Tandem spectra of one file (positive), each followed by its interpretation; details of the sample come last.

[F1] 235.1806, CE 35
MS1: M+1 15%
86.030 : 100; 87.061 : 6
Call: Best ion formula, uncertain: C14H23N2O+. Much of the strong signal is not assigned to this ion. RT = 1429 s

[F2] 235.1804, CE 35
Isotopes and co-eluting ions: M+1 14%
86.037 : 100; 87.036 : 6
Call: Best ion formula, uncertain: C14H23N2O+. Much of the strong signal is not assigned to this ion. RT = 1442 s

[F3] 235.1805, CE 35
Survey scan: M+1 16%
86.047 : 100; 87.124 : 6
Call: Best ion formula, uncertain: C14H23N2O+. Confidence 0.61. RT = 1419 s

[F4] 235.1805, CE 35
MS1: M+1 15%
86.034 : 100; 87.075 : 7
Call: Best ion formula, uncertain: C14H23N2O+. Much of the strong signal is not assigned to this ion. RT = 1459 s

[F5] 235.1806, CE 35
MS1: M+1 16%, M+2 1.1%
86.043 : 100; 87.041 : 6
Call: Best ion formula, uncertain: C14H23N2O+. Much of the strong signal is not assigned to this ion. RT = 1398 s

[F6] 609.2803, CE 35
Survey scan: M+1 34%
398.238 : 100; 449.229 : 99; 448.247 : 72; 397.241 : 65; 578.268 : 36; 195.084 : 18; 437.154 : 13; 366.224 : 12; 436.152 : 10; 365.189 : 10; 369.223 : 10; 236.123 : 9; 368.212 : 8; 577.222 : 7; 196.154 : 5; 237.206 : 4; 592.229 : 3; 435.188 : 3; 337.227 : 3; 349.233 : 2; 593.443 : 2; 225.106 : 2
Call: Best ion formula, uncertain: C33H41N2O9+. A better scan would help confirm this. Confidence 0.75. RT = 1408 s.
Peaks:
- 437.154: C20H25N2O9+
- 448.247: C28H34NO4+

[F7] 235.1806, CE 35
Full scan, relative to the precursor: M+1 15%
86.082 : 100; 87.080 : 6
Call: Best ion formula, uncertain: C14H23N2O+. Confidence 0.50. RT = 1421 s.
Peaks:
- 87.080: C5H11O+

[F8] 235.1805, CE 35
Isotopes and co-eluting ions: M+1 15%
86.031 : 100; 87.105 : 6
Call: Best ion formula, uncertain: C14H23N2O+. Much of the strong signal is not assigned to this ion. RT = 1417 s

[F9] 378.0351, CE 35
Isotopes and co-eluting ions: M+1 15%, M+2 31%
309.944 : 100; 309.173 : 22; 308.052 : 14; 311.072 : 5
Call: Likely inorganic or metal-containing ion. A better scan would help confirm this. Confidence 0.78. RT = 1444 s

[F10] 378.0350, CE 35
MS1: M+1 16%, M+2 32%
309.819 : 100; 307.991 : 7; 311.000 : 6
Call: Likely inorganic or metal-containing ion. A better scan would help confirm this. Confidence 0.78. RT = 1434 s

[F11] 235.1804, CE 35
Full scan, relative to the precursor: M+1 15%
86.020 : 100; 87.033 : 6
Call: Best ion formula, uncertain: C14H23N2O+. Much of the strong signal is not assigned to this ion. RT = 1467 s

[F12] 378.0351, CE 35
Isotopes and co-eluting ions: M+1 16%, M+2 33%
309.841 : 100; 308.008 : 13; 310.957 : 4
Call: Likely inorganic or metal-containing ion. A better scan would help confirm this. Confidence 0.78. RT = 1430 s

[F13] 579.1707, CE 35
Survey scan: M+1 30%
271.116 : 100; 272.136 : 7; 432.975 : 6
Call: Best ion formula, uncertain: C27H31O14+. A better scan would help confirm this. Confidence 0.88. RT = 1394 s.
Structure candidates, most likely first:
- Rhoifolin, CC1OC(OC2C(Oc3cc(O)c4c(=O)cc(-c5ccc(O)cc5)oc4c3)OC(CO)C(O)C2O)C(O)C(O)C1O as [M+H]+, p=0.21
- pelargonidin-3-O-rutinoside, CC1OC(OCC2OC(Oc3cc4c(O)cc(O)cc4[o+]c3-c3ccc(O)cc3)C(O)C(O)C2O)C(O)C(O)C1O as [M]+, p=0.04
- not listed, p=0.75
Peaks:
- 271.116: C13H19O6+

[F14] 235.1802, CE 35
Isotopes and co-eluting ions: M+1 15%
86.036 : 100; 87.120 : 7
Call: Best ion formula, uncertain: C14H23N2O+. Much of the strong signal is not assigned to this ion. RT = 1457 s

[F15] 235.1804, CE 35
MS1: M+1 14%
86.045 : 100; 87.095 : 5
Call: Best ion formula, uncertain: C14H23N2O+. Much of the strong signal is not assigned to this ion. RT = 1396 s

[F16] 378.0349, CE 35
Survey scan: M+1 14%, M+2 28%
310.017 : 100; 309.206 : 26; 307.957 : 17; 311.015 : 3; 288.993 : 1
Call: Likely inorganic or metal-containing ion. A better scan would help confirm this. Confidence 0.78. RT = 1396 s

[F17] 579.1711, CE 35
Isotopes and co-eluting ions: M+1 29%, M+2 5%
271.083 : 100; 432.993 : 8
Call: Best ion formula, uncertain: C27H31O14+. A better scan would help confirm this. Confidence 0.88. RT = 1393 s.
Structure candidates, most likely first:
- Rhoifolin, CC1OC(OC2C(Oc3cc(O)c4c(=O)cc(-c5ccc(O)cc5)oc4c3)OC(CO)C(O)C2O)C(O)C(O)C1O as [M+H]+, p=0.21
- pelargonidin-3-O-rutinoside, CC1OC(OCC2OC(Oc3cc4c(O)cc(O)cc4[o+]c3-c3ccc(O)cc3)C(O)C(O)C2O)C(O)C(O)C1O as [M]+, p=0.04
- not listed, p=0.75
Peaks:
- 271.083: C12H15O7+

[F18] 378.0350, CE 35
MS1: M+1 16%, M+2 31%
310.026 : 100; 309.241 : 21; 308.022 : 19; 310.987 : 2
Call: Likely inorganic or metal-containing ion. A better scan would help confirm this. Confidence 0.78. RT = 1422 s

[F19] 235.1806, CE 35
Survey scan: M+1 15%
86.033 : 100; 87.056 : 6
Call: Best ion formula, uncertain: C14H23N2O+. Much of the strong signal is not assigned to this ion. RT = 1452 s

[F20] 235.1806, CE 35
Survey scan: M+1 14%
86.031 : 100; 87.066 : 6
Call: Best ion formula, uncertain: C14H23N2O+. Much of the strong signal is not assigned to this ion. RT = 1415 s

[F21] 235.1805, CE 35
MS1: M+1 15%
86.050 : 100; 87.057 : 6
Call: Best ion formula, uncertain: C14H23N2O+. Much of the strong signal is not assigned to this ion. RT = 1407 s

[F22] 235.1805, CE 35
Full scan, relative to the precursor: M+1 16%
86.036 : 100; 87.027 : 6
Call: Best ion formula, uncertain: C14H23N2O+. Much of the strong signal is not assigned to this ion. RT = 1434 s

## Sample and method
Listed for the study as a whole: Jatropha curcas, blank sample
MS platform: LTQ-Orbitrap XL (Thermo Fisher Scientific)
Sample metadata: isolate: KDRI2022_SE15_JC0004; dev stage: stage 4; organism: Jatropha curcas; tissue: fruit
Study: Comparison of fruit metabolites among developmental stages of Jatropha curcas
